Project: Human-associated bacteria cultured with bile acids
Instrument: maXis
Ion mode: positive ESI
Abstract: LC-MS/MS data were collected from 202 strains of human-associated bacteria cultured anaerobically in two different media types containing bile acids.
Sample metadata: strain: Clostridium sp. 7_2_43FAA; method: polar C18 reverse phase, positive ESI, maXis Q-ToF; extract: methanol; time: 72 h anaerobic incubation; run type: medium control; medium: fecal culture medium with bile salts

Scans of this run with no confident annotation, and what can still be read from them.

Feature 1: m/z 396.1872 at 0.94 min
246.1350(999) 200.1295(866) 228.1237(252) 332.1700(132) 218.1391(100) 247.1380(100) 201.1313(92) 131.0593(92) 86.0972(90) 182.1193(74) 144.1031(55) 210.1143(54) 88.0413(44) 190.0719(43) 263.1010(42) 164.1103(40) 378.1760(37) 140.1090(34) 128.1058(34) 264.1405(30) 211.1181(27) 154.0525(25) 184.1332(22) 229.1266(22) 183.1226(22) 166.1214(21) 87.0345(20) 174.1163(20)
Losses from the precursor: CH2O2 + H2O to 332.1700. By mass alone: 86.0972 C5H12N+. Formula: undetermined. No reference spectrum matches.

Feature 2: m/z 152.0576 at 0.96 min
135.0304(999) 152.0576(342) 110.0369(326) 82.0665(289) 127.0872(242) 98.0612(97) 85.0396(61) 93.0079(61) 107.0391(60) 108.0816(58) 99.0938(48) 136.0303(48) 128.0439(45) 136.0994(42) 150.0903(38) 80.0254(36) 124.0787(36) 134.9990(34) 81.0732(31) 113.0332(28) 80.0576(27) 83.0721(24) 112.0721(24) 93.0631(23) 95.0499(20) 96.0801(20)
Composition C5H6N5O+; not identified further. A better scan would help confirm this.
Assigned peaks: 85.0396 = C3H5N2O+ (loss of C2HN3); 93.0079 = C4HN2O+ (loss of CH5N3); 135.0304 = C5H3N4O+ (loss of NH3); 152.0576 = precursor

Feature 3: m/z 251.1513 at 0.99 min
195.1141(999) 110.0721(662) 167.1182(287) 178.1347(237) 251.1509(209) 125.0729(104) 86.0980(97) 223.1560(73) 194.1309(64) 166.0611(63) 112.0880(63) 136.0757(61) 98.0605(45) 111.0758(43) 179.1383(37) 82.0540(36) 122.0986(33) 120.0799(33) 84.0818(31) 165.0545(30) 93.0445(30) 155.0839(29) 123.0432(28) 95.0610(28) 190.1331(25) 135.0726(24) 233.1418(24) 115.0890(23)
C12H19N4O2+; most likely C12H18N4O2 as [M+H]+. No structure assigned. Class: Carboxylic acids and derivatives.
Candidates for C12H18N4O2 [M+H]+, with the chance of each: Cyclo(histidyl-leucyl), CC(C)CC1NC(=O)C(Cc2cnc[nH]2)NC1=O (0.37); something else (0.63)
Assigned peaks: 98.0605 = C5H8NO+; 110.0721 = C5H8N3+; 136.0757 = C8H10NO+; 166.0611 = C7H8N3O2+ (loss of C5H11N); 167.1182 = C9H15N2O+ (loss of C3H4N2O); 178.1347 = C10H16N3+ (loss of C2H3NO2); 223.1560 = C11H19N4O+ (loss of CO); 251.1509 = precursor

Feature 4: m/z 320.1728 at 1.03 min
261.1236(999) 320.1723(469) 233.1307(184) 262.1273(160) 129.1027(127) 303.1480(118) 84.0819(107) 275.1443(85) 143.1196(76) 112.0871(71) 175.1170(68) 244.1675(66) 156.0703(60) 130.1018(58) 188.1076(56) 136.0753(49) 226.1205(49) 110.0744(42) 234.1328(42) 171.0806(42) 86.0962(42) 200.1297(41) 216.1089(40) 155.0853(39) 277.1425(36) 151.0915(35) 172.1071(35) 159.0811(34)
Ion formula probably C15H22N5O3+.
Candidates for C15H21N5O3 [M+H]+, with the chance of each: N=C(N)NCCCC1NC(=O)C(Cc2ccc(O)cc2)NC1=O (0.39); something else (0.61)
Assigned peaks: 86.0962 = C5H12N+; 112.0871 = C5H10N3+; 129.1027 = C6H13N2O+; 136.0753 = C8H10NO+; 171.0806 = C12H11O+; 188.1076 = C12H14NO+; 261.1236 = C14H17N2O3+ (loss of CH5N3); 320.1723 = precursor

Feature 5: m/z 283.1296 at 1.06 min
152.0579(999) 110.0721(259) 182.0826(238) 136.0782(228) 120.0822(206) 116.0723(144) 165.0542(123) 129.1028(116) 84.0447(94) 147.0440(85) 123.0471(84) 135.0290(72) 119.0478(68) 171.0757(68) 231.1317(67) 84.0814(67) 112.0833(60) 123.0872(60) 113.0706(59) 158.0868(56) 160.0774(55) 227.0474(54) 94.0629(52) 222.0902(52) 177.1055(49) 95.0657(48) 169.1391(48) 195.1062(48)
C13H19N2O5+; most likely C13H18N2O5 as [M+H]+. No structure assigned. A better scan would help confirm this.
Candidates for C13H18N2O5 [M+H]+, with the chance of each: Thr-Tyr, CC(O)C(N)C(=O)NC(Cc1ccc(O)cc1)C(=O)O (0.17); tyrosylthreonine, CC(O)C(NC(=O)C(N)Cc1ccc(O)cc1)C(=O)O (0.03); something else (0.80)
Assigned peaks: 84.0447 = C4H6NO+; 84.0814 = C5H10N+; 113.0706 = C5H9N2O+; 129.1028 = C6H13N2O+; 135.0290 = C4H7O5+; 147.0440 = C9H7O2+; 152.0579 = C7H8N2O2+•; 165.0542 = C9H9O3+; 171.0757 = C7H11N2O3+

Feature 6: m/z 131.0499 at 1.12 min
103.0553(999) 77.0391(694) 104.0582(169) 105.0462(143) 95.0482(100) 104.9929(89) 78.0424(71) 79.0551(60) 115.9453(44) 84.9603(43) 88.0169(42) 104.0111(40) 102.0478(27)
Composition C9H7O+; not identified further. A better scan would help confirm this.

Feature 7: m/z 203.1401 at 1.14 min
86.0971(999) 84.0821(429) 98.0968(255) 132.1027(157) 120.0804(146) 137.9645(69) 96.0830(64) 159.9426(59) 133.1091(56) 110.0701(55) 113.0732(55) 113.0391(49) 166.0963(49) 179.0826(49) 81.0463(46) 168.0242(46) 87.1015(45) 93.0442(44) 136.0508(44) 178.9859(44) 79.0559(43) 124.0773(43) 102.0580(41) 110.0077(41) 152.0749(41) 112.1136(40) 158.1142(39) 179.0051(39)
Ion formula probably C9H19N2O3+. Class: Carboxylic acids and derivatives.
Candidates for C9H18N2O3 [M+H]+, with the chance of each: Ala-Ile, CCC(C)C(NC(=O)C(C)N)C(=O)O (0.08); H-Beta-Ala-Leu-OH, CC(C)CC(NC(=O)CCN)C(=O)O (0.03); something else (0.89)
Assigned peaks: 86.0971 = C5H12N+; 93.0442 = C5H5N2+; 98.0968 = C6H12N+; 120.0804 = C8H10N+ (loss of CH9NO3); 132.1027 = C6H14NO2+ (loss of C3H5NO)

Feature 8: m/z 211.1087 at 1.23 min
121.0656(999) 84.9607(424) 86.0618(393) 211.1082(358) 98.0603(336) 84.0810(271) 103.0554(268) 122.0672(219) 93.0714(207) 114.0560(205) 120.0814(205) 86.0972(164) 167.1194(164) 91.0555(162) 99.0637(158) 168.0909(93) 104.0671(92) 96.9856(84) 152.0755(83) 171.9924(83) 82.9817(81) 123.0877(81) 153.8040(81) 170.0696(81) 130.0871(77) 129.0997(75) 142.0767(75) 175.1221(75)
Ion formula probably C10H15N2O3+. A better scan would help confirm this.

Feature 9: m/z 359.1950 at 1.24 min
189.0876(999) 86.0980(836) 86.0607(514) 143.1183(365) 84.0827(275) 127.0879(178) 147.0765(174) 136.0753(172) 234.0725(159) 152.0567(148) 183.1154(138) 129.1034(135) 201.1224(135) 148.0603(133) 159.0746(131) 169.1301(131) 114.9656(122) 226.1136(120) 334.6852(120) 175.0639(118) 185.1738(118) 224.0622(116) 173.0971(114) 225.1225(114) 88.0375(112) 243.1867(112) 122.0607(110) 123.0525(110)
Ion formula probably C15H27N4O6+. A better scan would help confirm this.
Candidates for C15H26N4O6 [M+H]+, with the chance of each: CCC(C)C(NC(=O)CNC(=O)CNC(=O)C(C)NC(C)=O)C(=O)O (in silico) (0.08); COC(=O)C(C)NC(=O)C(C)NC(=O)C(C)NC(=O)C(C)NC(C)=O (0.03); something else (0.89)
Assigned peaks: 86.0607 = C4H8NO+; 122.0607 = C7H8NO+; 136.0753 = C8H10NO+; 143.1183 = C7H15N2O+; 147.0765 = C5H11N2O3+; 148.0603 = C5H10NO4+; 173.0971 = C12H13O+; 189.0876 = C7H13N2O4+; 201.1224 = C9H17N2O3+; 225.1225 = C11H17N2O3+; 234.0725 = C7H12N3O6+

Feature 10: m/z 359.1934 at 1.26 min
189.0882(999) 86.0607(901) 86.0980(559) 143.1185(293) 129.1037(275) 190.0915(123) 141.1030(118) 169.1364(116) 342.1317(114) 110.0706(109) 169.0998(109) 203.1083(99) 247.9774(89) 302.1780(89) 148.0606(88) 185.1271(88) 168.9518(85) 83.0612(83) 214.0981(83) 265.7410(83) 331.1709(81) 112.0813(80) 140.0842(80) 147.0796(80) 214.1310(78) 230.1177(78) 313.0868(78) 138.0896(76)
Ion formula probably C15H27N4O6+. A better scan would help confirm this.

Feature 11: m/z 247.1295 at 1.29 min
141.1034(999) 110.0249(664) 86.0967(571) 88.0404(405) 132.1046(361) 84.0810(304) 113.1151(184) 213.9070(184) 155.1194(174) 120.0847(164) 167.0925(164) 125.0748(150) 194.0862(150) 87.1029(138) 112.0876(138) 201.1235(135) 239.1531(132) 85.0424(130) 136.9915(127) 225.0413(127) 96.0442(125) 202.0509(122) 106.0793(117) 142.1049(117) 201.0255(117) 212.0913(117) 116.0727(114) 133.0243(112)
C10H19N2O5+; most likely C10H18N2O5 as [M+H]+. No structure assigned.

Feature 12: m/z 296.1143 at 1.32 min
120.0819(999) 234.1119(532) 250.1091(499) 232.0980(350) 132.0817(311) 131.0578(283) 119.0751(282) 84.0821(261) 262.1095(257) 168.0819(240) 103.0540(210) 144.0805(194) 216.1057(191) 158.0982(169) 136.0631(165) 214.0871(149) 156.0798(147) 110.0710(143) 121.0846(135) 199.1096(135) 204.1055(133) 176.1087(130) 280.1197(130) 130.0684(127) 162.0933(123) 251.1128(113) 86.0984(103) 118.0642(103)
Composition C14H18NO6+; not identified further. A better scan would help confirm this.

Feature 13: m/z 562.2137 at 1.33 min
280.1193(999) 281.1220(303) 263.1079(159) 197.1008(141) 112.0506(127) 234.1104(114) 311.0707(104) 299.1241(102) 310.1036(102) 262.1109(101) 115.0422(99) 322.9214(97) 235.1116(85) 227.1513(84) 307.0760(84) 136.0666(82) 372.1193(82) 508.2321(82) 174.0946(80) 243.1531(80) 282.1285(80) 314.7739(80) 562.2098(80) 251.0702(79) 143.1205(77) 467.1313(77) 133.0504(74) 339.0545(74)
Ion formula probably C24H36NO14+. A better scan would help confirm this.
Assigned peaks: 133.0504 = C5H9O4+; 197.1008 = C7H17O6+; 235.1116 = C17H15O+; 251.0702 = C16H11O3+; 263.1079 = C18H15O2+; 280.1193 = C14H18NO5+; 282.1285 = C21H16N+; 310.1036 = C15H18O7+•; 339.0545 = C11H15O12+; 562.2098 = precursor

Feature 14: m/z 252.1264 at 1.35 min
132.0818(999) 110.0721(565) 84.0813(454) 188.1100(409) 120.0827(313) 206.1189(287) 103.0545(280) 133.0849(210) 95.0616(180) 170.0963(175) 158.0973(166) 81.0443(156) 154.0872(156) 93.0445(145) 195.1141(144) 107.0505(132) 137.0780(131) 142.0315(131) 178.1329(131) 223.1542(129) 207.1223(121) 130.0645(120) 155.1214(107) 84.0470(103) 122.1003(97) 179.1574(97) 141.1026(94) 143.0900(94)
Losses from the precursor: CH2O2 + H2O to 188.1100. By mass alone: 158.0973 C11H12N+, 130.0645 C9H8N+, 103.0545 C8H7+, 93.0445 C5H5N2+, 84.0813 C5H10N+, 81.0443 C4H5N2+. Commonly read as 84.0813 (lysine or pipecolate immonium), though other structures fit. Formula: undetermined. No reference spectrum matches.

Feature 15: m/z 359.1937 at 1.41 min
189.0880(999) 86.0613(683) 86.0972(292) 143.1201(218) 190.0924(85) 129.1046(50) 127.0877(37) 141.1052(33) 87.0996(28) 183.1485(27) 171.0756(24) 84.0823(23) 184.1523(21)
Ion formula probably C15H27N4O6+. A better scan would help confirm this.
Candidates for C15H26N4O6 [M+H]+, with the chance of each: CCC(C)C(NC(=O)CNC(=O)CNC(=O)C(C)NC(C)=O)C(=O)O (in silico) (0.07); COC(=O)C(C)NC(=O)C(C)NC(=O)C(C)NC(=O)C(C)NC(C)=O (0.03); something else (0.90)
Assigned peaks: 86.0972 = C5H12N+; 189.0880 = C7H13N2O4+

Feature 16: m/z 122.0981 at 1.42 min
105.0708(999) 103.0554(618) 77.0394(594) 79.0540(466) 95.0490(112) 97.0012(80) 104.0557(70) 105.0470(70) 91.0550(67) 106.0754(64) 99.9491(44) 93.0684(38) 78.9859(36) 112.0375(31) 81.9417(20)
Losses from the precursor: NH3 to 105.0708, C2H7N to 77.0394. By mass alone: 91.0550 C7H7+, 79.0540 C6H7+, 77.0394 C6H5+. Formula: undetermined. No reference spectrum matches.

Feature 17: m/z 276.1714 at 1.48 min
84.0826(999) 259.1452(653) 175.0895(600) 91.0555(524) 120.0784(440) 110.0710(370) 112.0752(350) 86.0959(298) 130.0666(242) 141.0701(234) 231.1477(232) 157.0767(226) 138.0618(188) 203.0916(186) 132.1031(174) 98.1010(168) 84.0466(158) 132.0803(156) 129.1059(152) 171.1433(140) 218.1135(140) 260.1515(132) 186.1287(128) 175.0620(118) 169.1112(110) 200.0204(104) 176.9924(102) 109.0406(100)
Ion formula probably C15H22N3O2+.

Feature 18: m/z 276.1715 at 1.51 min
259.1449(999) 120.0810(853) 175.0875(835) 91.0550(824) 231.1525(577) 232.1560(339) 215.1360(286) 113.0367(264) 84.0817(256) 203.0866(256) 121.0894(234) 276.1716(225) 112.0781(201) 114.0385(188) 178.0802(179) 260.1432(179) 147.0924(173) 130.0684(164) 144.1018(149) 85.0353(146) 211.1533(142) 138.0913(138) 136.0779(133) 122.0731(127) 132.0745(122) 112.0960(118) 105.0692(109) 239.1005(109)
Ion formula probably C15H22N3O2+.
Assigned peaks: 84.0817 = C5H10N+; 91.0550 = C7H7+; 105.0692 = C8H9+; 120.0810 = C8H10N+; 121.0894 = C8H11N+•; 122.0731 = C8H10O+•; 138.0913 = C8H12NO+; 144.1018 = C7H14NO2+; 147.0924 = C9H11N2+; 175.0875 = C10H11N2O+; 232.1560 = C14H20N2O+•; 259.1449 = C15H19N2O2+ (loss of NH3); 276.1716 = precursor

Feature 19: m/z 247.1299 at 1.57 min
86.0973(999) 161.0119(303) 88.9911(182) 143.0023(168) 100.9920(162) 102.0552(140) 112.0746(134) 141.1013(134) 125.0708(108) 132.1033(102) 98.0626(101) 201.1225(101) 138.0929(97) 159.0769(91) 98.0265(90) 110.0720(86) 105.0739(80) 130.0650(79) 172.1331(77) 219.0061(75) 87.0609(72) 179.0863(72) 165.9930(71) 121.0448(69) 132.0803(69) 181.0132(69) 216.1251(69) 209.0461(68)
C10H19N2O5+; most likely C10H18N2O5 as [M+H]+. No structure assigned. Class: Carboxylic acids and derivatives. A better scan would help confirm this.
Candidates for C10H18N2O5 [M+H]+, with the chance of each: aspartylleucine, CC(C)CC(NC(=O)C(N)CC(=O)O)C(=O)O (0.13); beta-Aspartylleucine, CC(C)CC(NC(=O)CC(N)C(=O)O)C(=O)O (0.06); Asp-Ile, CCC(C)C(NC(=O)C(N)CC(=O)O)C(=O)O (0.05); Leu-Asp, CC(C)CC(N)C(=O)NC(CC(=O)O)C(=O)O (0.04); something else (0.72)
Assigned peaks: 86.0973 = C5H12N+; 102.0552 = C4H8NO2+; 125.0708 = C6H9N2O+; 130.0650 = C9H8N+; 132.0803 = C9H10N+; 141.1013 = C7H13N2O+; 159.0769 = C6H11N2O3+ (loss of C4H8O2); 172.1331 = C9H18NO2+ (loss of CHNO3); 201.1225 = C9H17N2O3+ (loss of CH2O2)
